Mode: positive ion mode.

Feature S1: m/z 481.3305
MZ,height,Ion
479.3957,46,
479.3397,92,
479.3082,116,
478.4456,46,
477.0949,46,
474.1033,59,
461.3585,53,
457.3068,48,
421.2386,55,
420.3231,53,
284.2698,184,
283.2634,999,C18H35O2+ loss of C11H11NaO2
278.2465,57,
254.9812,44,
239.2338,48,C16H31O+
195.1242,50,
195.0909,57,
191.0988,55,
177.1149,134,
171.1102,50,
158.0827,64,
155.0068,48,
145.0966,48,
137.1265,57,
133.0854,356,
132.0342,59,
113.0642,81,
111.1134,77,
109.1023,83,
102.0690,68,
90.0490,66,
89.0578,217,
85.1020,81,C6H13+
80.0548,72,
What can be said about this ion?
Best ion formula, uncertain: C29H46NaO4+. This ion alone may not settle the call. Observed at 7.3 min.

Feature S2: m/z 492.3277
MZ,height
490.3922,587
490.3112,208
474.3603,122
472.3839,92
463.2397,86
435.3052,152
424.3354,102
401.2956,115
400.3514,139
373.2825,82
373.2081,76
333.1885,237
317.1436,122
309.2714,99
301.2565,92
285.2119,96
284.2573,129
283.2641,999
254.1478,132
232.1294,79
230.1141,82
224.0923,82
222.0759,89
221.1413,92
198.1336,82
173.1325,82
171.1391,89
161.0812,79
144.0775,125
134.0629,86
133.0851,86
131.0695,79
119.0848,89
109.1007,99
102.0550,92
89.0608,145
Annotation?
Best ion formula, uncertain: C28H46NO6+. A better scan would help confirm this. Observed at 7.3 min.

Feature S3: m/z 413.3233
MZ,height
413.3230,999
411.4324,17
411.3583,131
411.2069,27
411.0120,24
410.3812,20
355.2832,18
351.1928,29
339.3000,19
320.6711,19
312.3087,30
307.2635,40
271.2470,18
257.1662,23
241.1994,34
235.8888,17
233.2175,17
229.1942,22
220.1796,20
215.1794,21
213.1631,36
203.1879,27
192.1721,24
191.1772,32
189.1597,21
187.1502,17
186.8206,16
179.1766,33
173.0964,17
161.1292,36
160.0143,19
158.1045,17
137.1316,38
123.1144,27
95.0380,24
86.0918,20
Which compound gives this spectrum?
Best ion formula, uncertain: C24H45O5+. A better scan would help confirm this. Observed at 7.3 min.

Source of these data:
Organism or sample type: Homo sapiens
Mass spectrometer: maXis
Study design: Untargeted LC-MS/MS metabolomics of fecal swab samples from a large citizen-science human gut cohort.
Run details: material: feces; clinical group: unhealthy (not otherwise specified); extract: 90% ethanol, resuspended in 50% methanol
Data set: AmericanGut3K dataset
Keywords: Fecal
